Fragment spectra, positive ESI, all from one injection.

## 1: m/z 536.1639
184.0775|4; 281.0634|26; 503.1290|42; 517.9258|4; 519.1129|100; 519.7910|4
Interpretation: Likely siloxane background ion. A better scan would help confirm this. Estimated probability 0.93. It comes off at 51.3 min.

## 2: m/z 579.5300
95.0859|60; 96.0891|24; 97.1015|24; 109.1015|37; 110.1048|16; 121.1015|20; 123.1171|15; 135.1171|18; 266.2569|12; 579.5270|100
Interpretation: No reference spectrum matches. Formula: undetermined. By mass alone: 109.1015 C8H13+, 97.1015 C7H13+, 95.0859 C7H11+. It comes off at 47.3 min.

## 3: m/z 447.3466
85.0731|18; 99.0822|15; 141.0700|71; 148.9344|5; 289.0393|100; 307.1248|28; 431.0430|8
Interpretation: Ion formula probably C28H47O4+. Much of the strong signal is not assigned to this ion. It comes off at 55.4 min.

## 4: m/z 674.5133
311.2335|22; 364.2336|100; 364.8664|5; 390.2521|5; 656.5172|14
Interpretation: Ion formula probably C37H73NO7P+. A better scan would help confirm this. It comes off at 53.8 min.

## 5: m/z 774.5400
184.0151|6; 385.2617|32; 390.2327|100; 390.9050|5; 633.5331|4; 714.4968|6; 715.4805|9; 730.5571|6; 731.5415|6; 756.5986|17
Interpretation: Ion formula probably C45H77NO7P+. A better scan would help confirm this. Estimated probability 0.67. It comes off at 55.0 min.

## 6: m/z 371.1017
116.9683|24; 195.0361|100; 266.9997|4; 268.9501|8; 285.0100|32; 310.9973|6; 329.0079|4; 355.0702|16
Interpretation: Likely siloxane background ion. A better scan would help confirm this. Estimated probability 0.93. It comes off at 48.4 min.

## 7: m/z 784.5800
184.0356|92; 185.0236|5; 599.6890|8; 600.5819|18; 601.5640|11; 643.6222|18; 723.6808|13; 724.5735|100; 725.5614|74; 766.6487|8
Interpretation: Ion formula probably C42H84NNaO8P+. Another ion of the same compound would help confirm this. It comes off at 57.0 min.

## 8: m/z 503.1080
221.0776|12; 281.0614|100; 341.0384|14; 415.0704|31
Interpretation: Likely siloxane background ion. A better scan would help confirm this. Estimated probability 0.93. It comes off at 49.5 min.

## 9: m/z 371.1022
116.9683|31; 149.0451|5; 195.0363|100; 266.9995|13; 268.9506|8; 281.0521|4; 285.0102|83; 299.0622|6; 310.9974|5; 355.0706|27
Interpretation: Likely siloxane background ion. Estimated probability 0.95. It comes off at 53.3 min.

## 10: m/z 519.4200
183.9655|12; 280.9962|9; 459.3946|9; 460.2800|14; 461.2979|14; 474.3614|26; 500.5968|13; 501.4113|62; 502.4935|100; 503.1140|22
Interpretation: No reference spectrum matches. Formula: undetermined. Neutral losses: H2O to 501.4113, C2H7N to 474.3614. It comes off at 50.0 min.

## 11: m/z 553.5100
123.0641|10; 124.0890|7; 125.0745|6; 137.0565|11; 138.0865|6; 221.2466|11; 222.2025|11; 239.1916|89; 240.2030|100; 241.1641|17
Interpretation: Ion formula probably C35H67O4+. What was isolated is the M+2 isotope of that ion. It comes off at 46.8 min.

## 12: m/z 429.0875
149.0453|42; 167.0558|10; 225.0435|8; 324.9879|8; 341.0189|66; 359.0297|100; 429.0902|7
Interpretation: Likely siloxane background ion. Estimated probability 0.95. It comes off at 59.2 min.

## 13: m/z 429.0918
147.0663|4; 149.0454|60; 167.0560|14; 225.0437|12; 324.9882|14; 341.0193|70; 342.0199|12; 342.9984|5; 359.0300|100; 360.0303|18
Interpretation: Likely siloxane background ion. Estimated probability 0.95. It comes off at 55.7 min.

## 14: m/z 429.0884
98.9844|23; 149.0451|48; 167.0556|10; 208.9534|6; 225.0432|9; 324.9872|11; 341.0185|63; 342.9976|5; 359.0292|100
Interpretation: Likely siloxane background ion. Estimated probability 0.95. It comes off at 48.8 min.

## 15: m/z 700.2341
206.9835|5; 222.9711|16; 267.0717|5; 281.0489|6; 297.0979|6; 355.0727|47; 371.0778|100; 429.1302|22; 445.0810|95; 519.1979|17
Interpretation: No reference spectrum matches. Tentative formulas, best first: C33H38N3O14+ 0.11. It comes off at 53.6 min.

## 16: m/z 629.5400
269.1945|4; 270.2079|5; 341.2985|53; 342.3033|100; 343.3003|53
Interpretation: Ion formula probably C41H71O4+. What was isolated is the M+2 isotope of that ion. It comes off at 47.8 min.

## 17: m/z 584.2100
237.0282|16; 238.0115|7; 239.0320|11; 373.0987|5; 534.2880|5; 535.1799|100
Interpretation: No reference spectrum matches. Tentative formulas, best first: C28H35NNaO11+ 0.37. It comes off at 44.9 min.

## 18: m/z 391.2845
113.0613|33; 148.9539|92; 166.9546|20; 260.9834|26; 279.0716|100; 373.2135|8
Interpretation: Ion formula probably C24H39O4+. A better scan would help confirm this. Much of the strong signal is not assigned to this ion. It comes off at 45.5 min.

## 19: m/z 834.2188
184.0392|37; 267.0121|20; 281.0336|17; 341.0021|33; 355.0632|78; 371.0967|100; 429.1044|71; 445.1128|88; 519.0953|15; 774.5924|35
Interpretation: Likely siloxane background ion. A better scan would help confirm this. Estimated probability 0.93. It comes off at 54.8 min.

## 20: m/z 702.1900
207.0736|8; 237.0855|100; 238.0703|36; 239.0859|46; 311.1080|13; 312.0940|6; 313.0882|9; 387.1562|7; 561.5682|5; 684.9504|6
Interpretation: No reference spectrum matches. Formula: undetermined. It comes off at 56.1 min.

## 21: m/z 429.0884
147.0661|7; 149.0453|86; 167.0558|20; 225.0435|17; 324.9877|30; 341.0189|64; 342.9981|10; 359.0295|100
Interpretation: Likely siloxane background ion. Estimated probability 0.95. It comes off at 53.1 min.

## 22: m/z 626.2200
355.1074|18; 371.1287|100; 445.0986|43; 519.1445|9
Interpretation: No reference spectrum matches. Tentative formulas, best first: C27H36N3O14+ 0.12. It comes off at 49.1 min.

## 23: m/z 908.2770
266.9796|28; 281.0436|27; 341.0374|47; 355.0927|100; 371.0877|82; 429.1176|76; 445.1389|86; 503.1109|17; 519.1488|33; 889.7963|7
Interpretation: Likely siloxane background ion. A better scan would help confirm this. Estimated probability 0.93. It comes off at 60.1 min.

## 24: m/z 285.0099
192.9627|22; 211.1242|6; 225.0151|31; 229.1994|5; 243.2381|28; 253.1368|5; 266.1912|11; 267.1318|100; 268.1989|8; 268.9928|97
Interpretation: Likely inorganic or metal-containing ion. A better scan would help confirm this. Estimated probability 0.78. It comes off at 48.5 min.

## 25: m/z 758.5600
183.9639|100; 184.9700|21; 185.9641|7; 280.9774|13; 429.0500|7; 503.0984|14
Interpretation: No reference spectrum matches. Tentative formulas, best first: C42H82NO6P2+ 0.20. It comes off at 48.5 min.

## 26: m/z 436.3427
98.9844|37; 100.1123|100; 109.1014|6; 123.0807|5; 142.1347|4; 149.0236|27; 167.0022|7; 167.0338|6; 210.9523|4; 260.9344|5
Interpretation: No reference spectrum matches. Formula: undetermined. By mass alone: 109.1014 C8H13+, 100.1123 C6H14N+. It comes off at 45.3 min.

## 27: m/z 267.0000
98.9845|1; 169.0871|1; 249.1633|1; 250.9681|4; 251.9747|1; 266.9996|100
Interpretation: Likely inorganic or metal-containing ion. Estimated probability 0.80. It comes off at 48.4 min.

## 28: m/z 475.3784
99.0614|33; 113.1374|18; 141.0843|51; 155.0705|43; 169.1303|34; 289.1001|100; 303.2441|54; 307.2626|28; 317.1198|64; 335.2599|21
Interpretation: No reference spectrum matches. Formula: undetermined. By mass alone: 155.0705 C8H11O3+. It comes off at 49.2 min.

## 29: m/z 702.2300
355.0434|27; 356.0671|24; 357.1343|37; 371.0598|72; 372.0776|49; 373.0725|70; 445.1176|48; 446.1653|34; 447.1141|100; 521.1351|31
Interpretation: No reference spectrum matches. Tentative formulas, best first: C36H36N3O12+ 0.11. It comes off at 53.6 min.

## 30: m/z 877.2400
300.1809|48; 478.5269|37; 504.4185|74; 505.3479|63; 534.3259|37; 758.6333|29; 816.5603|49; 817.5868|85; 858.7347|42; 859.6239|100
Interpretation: Ion formula probably C40H45O22+. Much of the strong signal is not assigned to this ion. It comes off at 56.3 min.

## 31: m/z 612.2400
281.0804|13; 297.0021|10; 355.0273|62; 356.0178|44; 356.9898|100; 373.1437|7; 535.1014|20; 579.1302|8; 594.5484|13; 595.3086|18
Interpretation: Likely siloxane background ion. A better scan would help confirm this. Estimated probability 0.93. It comes off at 45.0 min.

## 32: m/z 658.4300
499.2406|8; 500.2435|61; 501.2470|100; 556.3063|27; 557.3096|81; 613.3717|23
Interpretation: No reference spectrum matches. Tentative formulas, best first: C38H60NO8+ 0.18. Neutral losses: C2H7N to 613.3717. It comes off at 47.3 min.

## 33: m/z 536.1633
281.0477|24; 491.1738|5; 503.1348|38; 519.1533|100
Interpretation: Likely siloxane background ion. A better scan would help confirm this. Estimated probability 0.93. It comes off at 56.1 min.

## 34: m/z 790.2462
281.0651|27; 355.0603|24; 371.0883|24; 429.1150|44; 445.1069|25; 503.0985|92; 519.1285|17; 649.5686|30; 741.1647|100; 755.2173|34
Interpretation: Likely siloxane background ion. A better scan would help confirm this. Estimated probability 0.93. It comes off at 52.5 min.

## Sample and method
Organism: Mus musculus
Mass spectrometer: LTQ Orbitrap Velos
Material: lung
Time: 2 days
Method: lipidomics LC-MS/MS positive mode, LTQ Orbitrap Velos
Dataset: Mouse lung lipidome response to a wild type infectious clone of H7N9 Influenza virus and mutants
Tags: omics, lipidomics, H7N9
